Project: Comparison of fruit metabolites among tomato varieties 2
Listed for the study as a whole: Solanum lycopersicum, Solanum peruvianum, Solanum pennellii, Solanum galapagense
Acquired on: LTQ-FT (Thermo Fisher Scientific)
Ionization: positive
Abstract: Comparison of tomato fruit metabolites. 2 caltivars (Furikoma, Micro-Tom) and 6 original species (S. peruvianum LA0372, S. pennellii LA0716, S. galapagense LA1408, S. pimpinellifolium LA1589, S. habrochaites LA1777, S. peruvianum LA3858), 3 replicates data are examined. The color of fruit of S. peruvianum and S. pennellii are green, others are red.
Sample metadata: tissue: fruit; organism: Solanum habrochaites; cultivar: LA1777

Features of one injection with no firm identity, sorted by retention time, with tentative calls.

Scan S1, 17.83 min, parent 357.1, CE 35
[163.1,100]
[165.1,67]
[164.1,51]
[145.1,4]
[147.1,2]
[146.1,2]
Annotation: Tentative composition C16H19O9+. What was isolated is the M+2 isotope of that ion. The spectrum may be mixed.

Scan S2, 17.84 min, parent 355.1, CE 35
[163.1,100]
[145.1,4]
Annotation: Ion formula C16H19O9+; adduct and structure open. A better scan would help confirm this.

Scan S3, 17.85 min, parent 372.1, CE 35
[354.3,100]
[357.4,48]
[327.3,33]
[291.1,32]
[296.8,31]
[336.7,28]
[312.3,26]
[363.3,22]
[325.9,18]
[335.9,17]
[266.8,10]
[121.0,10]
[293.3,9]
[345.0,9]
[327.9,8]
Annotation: Ion formula C16H22NO9+; adduct and structure open. This ion alone may not settle the call.

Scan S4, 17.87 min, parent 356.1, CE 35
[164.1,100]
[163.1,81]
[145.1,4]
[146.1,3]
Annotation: [M+H]+ of C16H18O9; probably Chlorogenic Acid, O=C(C=Cc1ccc(O)c(O)c1)OC1CC(O)(C(=O)O)CC(O)C1O or a near isomer. What was isolated is the M+1 isotope of that ion.

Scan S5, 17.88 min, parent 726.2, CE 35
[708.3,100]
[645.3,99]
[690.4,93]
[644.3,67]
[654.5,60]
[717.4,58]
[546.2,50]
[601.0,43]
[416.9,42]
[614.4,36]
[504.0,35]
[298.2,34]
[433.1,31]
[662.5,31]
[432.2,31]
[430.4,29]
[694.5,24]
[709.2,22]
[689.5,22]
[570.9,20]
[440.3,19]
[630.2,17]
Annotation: Ion formula C32H40NO18+; adduct and structure open. This ion alone may not settle the call.

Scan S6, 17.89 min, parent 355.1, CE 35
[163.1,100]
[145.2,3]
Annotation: Ion formula C16H19O9+; adduct and structure open. A better scan would help confirm this.

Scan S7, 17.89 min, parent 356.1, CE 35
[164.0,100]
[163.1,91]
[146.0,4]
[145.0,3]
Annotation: [M+H]+ of C16H18O9; probably Chlorogenic Acid, O=C(C=Cc1ccc(O)c(O)c1)OC1CC(O)(C(=O)O)CC(O)C1O or a near isomer. What was isolated is the M+1 isotope of that ion.

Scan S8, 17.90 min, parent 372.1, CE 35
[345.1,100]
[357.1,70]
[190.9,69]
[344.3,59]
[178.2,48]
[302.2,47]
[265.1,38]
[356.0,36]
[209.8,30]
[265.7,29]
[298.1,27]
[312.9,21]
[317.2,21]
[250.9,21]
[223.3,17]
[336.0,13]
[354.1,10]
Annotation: Tentative composition C16H22NO9+. This ion alone may not settle the call.

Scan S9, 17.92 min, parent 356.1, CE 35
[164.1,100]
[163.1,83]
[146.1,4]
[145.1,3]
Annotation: Ion formula C16H19O9+; adduct and structure open. What was isolated is the M+1 isotope of that ion.

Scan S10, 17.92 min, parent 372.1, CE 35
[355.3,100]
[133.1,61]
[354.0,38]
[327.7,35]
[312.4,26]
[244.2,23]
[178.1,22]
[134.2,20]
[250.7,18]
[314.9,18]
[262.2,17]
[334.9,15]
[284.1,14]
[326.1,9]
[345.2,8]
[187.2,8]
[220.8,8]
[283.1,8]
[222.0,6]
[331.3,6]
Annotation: Ion formula C16H22NO9+; adduct and structure open. This ion alone may not settle the call.

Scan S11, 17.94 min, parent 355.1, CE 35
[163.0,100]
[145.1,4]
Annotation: Ion formula C16H19O9+; adduct and structure open. A better scan would help confirm this.

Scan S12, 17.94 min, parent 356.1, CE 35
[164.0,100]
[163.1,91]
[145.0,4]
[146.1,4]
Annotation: Ion formula C16H19O9+; adduct and structure open. What was isolated is the M+1 isotope of that ion.

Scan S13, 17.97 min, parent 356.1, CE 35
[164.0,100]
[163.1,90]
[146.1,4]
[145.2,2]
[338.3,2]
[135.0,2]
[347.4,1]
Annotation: [M+H]+ of C16H18O9; probably Chlorogenic Acid, O=C(C=Cc1ccc(O)c(O)c1)OC1CC(O)(C(=O)O)CC(O)C1O or a near isomer. What was isolated is the M+1 isotope of that ion.

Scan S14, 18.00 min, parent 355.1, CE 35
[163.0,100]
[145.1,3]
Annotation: Ion formula C16H19O9+; adduct and structure open. A better scan would help confirm this.

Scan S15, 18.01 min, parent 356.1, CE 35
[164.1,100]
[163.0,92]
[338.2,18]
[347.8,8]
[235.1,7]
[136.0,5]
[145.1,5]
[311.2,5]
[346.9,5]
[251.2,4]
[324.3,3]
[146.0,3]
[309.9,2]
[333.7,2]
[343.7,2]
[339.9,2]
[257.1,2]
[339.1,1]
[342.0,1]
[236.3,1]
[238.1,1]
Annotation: Tentative composition C16H19O9+. What was isolated is the M+1 isotope of that ion.

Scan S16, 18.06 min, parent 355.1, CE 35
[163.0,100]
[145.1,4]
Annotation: Ion formula C16H19O9+; adduct and structure open. A better scan would help confirm this.

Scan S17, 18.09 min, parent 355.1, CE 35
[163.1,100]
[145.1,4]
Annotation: Ion formula C16H19O9+; adduct and structure open. A better scan would help confirm this.

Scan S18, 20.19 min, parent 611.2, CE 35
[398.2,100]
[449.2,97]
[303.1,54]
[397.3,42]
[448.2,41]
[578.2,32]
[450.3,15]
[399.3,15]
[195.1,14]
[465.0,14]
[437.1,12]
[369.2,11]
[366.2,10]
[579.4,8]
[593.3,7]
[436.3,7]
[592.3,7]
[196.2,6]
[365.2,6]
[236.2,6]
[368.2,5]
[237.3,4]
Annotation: Tentative composition C27H31O16+. A better scan would help confirm this.

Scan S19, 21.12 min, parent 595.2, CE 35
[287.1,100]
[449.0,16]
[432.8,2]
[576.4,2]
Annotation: Ion formula C27H31O15+; adduct and structure open. A better scan would help confirm this.

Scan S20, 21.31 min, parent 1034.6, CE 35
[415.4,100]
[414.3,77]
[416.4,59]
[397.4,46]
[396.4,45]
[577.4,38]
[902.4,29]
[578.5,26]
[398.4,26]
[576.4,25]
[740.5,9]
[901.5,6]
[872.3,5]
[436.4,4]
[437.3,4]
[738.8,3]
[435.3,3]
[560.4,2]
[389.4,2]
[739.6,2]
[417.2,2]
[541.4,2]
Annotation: Likely formula C50H85NO22 ([M+H-H2O]+, ion C50H84NO21+). A better scan would help confirm this.
Structure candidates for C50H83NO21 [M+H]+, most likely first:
- 19% Tomatine, CC1CCC2(NC1)OC1CC3C4CCC5CC(OC6OC(CO)C(OC7OC(CO)C(O)C(OC8OCC(O)C(O)C8O)C7OC7OC(CO)C(O)C(O)C7O)C(O)C6O)CCC5(C)C4CCC3(C)C1C2C
- 81% something else

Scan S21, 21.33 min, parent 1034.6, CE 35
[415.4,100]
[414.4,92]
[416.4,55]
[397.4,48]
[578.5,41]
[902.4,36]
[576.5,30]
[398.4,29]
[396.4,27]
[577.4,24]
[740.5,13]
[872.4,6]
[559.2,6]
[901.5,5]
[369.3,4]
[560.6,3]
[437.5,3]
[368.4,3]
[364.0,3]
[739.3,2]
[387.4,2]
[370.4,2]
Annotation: Likely formula C50H85NO22 ([M+H-H2O]+, ion C50H84NO21+). A better scan would help confirm this.
Structure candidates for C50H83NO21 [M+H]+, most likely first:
- 19% Tomatine, CC1CCC2(NC1)OC1CC3C4CCC5CC(OC6OC(CO)C(OC7OC(CO)C(O)C(OC8OCC(O)C(O)C8O)C7OC7OC(CO)C(O)C(O)C7O)C(O)C6O)CCC5(C)C4CCC3(C)C1C2C
- 81% something else

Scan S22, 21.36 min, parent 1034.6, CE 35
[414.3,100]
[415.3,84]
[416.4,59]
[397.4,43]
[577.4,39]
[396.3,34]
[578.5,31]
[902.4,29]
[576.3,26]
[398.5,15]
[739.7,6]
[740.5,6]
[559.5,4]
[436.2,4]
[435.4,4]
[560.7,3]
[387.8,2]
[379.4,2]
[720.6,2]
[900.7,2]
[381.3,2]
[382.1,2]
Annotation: Tentatively Tomatine, CC1CCC2(NC1)OC1CC3C4CCC5CC(OC6OC(CO)C(OC7OC(CO)C(O)C(OC8OCC(O)C(O)C8O)C7OC7OC(CO)C(O)C(O)C7O)C(O)C6O)CCC5(C)C4CCC3(C)C1C2C or a related isomer (C50H83NO21, [M+H]+).
